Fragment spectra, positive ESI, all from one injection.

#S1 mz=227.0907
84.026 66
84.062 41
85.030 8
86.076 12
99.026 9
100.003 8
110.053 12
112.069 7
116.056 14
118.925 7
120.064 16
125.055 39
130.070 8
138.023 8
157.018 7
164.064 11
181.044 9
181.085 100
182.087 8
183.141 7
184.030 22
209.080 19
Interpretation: Losses from the precursor: H2O to 209.080, CH2O2 to 181.085. Elutes at 1.4 min.

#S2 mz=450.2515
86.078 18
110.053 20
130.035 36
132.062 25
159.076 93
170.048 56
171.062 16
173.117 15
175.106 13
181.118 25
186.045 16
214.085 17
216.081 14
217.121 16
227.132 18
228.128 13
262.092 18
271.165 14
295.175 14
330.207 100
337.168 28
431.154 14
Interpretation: By mass alone: 159.076 C6H11N2O3+. Elutes at 1.7 min.

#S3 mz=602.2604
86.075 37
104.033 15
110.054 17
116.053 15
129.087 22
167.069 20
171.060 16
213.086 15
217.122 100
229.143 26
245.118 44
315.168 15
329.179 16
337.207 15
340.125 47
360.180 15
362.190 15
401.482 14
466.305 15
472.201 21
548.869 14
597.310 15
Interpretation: Ion formula probably C29H40N5O7S+. A better scan would help confirm this. (p = 0.64). Elutes at 3.2 min.
Candidates for C29H39N5O7S [M+H]+, with the chance of each: CSCCC(NC(=O)C1CCC(=O)N1)C(=O)N1CCCC1C(=O)NC(Cc1ccccc1)C(=O)N1CCCC1C(=O)O (in silico), p=12% | none of these, p=88%

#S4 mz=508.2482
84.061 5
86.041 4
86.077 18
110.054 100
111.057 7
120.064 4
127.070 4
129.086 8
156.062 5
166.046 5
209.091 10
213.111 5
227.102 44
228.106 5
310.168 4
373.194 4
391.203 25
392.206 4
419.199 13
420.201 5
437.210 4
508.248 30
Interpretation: Ion formula probably C22H34N7O7+. A better scan would help confirm this. Some main peaks are unassigned, so the spectrum may be mixed. Elutes at 2.4 min.

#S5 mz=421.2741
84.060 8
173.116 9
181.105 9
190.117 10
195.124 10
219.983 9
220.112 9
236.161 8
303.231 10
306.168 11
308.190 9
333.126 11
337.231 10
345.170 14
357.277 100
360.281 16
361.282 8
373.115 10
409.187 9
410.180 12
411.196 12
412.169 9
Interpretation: Main product ions: 303.231 C20H31O2+, 173.116 C9H17O3+. Ion formula probably C28H37O3+. Elutes at 5.8 min.

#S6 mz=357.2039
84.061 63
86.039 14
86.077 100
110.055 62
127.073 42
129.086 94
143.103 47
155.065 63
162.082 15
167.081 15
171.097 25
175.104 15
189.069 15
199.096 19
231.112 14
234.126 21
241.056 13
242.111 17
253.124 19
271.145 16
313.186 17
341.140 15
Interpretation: Fragment formulas: 199.096 C10H15O4+, 127.073 C5H12NaO2+. Ion formula probably C20H30NaO4+. Some main peaks are unassigned, so the spectrum may be mixed. Elutes at 2.2 min.

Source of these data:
MS platform: maXis
Sample: run type: medium control; medium: reinforced clostridial medium with bile salts; time: 72 h anaerobic incubation; method: polar C18 reverse phase, positive ESI, maXis Q-ToF; strain: Fusobacterium sp. CM22; extract: methanol
Title: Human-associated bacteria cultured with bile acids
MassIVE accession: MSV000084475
